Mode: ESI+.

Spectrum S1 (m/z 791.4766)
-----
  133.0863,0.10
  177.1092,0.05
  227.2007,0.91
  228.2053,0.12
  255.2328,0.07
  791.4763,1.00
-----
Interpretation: C38H72NaO15+; most likely C38H72O15 as [M+Na]+. No structure assigned. Another ion of the same compound would help confirm this. RT 7.4 min.
Fragment ions: 227.2007 = C14H27O2+; 255.2328 = C16H31O2+; 791.4763 = precursor

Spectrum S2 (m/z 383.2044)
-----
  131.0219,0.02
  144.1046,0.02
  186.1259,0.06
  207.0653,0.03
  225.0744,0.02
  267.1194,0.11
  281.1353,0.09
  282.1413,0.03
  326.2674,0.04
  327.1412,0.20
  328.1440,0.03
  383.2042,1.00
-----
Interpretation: Tentatively Tributyl citrate, CCCCOC(=O)CC(O)(CC(=O)OCCCC)C(=O)OCCCC (C18H32O7, [M+Na]+). RT 7.5 min.

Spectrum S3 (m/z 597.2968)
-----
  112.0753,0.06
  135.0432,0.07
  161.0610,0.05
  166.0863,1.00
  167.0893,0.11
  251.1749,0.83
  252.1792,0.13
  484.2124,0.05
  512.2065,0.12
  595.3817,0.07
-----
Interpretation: C36H41N2O6+; most likely C36H40N2O6 as [M+H]+. No structure assigned. Class: Benzodioxoles. RT 7.6 min.
Fragment ions: 112.0753 = C6H10NO+; 166.0863 = C9H12NO2+; 251.1749 = C14H23N2O2+; 484.2124 = C30H30NO5+; 512.2065 = C31H30NO6+
Structure candidates for C36H40N2O6 [M+H]+, most likely first: O=C(C1C(C=CC=Cc2ccc3c(c2)OCO3)C(C=Cc2ccc3c(c2)OCO3)C1C(=O)N1CCCCC1)N1CCCCC1 0.30; something else 0.70

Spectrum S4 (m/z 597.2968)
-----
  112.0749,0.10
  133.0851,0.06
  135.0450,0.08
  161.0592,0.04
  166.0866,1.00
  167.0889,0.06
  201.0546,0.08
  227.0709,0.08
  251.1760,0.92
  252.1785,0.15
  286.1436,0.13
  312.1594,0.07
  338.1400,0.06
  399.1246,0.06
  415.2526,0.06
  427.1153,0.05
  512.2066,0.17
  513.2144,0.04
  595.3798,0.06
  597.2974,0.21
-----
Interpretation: C36H41N2O6+; most likely C36H40N2O6 as [M+H]+. No structure assigned. Class: Benzodioxoles. RT 7.7 min.
Fragment ions: 135.0450 = C8H7O2+; 161.0592 = C10H9O2+; 166.0866 = C9H12NO2+; 201.0546 = C12H9O3+; 227.0709 = C14H11O3+; 251.1760 = C14H23N2O2+; 286.1436 = C17H20NO3+; 312.1594 = C19H22NO3+; 338.1400 = C20H20NO4+; 399.1246 = C25H19O5+; 512.2066 = C31H30NO6+; 597.2974 = precursor
Structure candidates for C36H40N2O6 [M+H]+, most likely first: O=C(C1C(C=CC=Cc2ccc3c(c2)OCO3)C(C=Cc2ccc3c(c2)OCO3)C1C(=O)N1CCCCC1)N1CCCCC1 0.30; something else 0.70

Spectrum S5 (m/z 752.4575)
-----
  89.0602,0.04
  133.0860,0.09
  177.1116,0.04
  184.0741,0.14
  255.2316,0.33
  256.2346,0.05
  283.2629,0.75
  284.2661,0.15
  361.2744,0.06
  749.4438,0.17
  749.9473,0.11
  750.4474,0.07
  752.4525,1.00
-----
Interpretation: Low-mass fragments fit 89.0602 C4H9O2+. Formula: undetermined. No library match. RT 8.1 min.

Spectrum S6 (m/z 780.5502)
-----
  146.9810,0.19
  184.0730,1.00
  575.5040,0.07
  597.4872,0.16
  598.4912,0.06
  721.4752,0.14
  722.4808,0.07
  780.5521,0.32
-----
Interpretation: Tentative composition C42H80NNaO8P+. Class: Glycerophospholipids. RT 8.3 min.

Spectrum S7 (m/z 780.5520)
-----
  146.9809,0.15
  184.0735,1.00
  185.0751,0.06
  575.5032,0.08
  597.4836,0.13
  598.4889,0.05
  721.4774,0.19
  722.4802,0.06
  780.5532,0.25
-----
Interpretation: Tentative composition C42H80NNaO8P+. Class: Glycerophospholipids. RT 8.4 min.
Fragment ions: 721.4774 = C39H71NaO8P+; 780.5532 = precursor

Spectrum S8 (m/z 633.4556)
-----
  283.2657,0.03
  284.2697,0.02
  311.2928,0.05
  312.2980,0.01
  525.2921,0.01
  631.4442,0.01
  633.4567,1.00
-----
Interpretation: Tentative composition C32H66NaO10+. Another ion of the same compound would help confirm this. RT 8.4 min.

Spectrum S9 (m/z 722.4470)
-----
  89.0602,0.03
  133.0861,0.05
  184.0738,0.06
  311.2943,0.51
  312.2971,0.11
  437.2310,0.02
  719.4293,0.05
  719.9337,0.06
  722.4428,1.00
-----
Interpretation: Low-mass fragments fit 89.0602 C4H9O2+. Formula: undetermined. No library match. RT 8.7 min.

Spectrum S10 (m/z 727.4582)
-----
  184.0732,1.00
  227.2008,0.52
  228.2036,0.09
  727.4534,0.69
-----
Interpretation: Tentative formulas, best first: C46H63O7+ (78% of fragment height). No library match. RT 9.6 min.

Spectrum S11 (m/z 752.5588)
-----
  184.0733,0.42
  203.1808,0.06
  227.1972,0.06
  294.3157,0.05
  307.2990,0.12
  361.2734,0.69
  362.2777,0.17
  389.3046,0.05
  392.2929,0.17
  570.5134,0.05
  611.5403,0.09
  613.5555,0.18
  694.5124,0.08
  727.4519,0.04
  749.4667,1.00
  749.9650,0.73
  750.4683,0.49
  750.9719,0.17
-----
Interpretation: Tentative composition C43H79NO7P+. Much of the strong signal is not assigned to this ion. RT 9.7 min.

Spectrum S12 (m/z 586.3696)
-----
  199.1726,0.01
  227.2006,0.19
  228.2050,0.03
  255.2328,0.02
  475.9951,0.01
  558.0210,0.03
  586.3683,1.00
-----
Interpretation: Tentative formulas, best first: C29H52N3O9+ (51% of fragment height). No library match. RT 10.1 min.

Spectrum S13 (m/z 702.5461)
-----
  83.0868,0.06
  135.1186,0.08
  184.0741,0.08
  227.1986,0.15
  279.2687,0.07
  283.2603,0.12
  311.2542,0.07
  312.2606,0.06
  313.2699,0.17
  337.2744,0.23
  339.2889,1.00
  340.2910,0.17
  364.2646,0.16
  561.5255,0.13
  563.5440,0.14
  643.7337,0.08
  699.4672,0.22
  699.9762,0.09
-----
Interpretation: Composition C39H77NO7P+; not identified further. Class: Glycerophospholipids. This scan alone may not settle the call. RT 10.3 min.
Fragment ions: 184.0741 = C5H15NO4P+; 279.2687 = C19H35O+; 337.2744 = C21H37O3+; 339.2889 = C21H39O3+; 364.2646 = C25H34NO+; 561.5255 = C37H69O3+

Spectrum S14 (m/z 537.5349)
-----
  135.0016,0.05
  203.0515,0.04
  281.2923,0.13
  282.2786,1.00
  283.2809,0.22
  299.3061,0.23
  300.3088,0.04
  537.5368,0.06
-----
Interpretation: [M+H]+ of C34H68N2O2; a weak lead is N-[2-(hexadecanoylamino)ethyl]hexadecanamide, CCCCCCCCCCCCCCCC(=O)NCCNC(=O)CCCCCCCCCCCCCCC or something close to it. Class: Fatty Acyls. This scan alone may not settle the call. RT 11.9 min.
Fragment ions: 282.2786 = C18H36NO+; 299.3061 = C18H39N2O+; 537.5368 = precursor
Structure candidates for C34H68N2O2 [M+H]+, most likely first: N-[2-(hexadecanoylamino)ethyl]hexadecanamide, CCCCCCCCCCCCCCCC(=O)NCCNC(=O)CCCCCCCCCCCCCCC 0.60; something else 0.40

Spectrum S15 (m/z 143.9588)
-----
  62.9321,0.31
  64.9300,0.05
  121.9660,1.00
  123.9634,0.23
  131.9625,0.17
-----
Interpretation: Likely inorganic or metal-containing ion. RT 12.5 min.

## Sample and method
Source given for the study: food metagenome
MS platform: maXis
Extract: ethanol
Method: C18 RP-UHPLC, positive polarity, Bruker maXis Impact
Data set: GFOP - Food - Plate5 meat
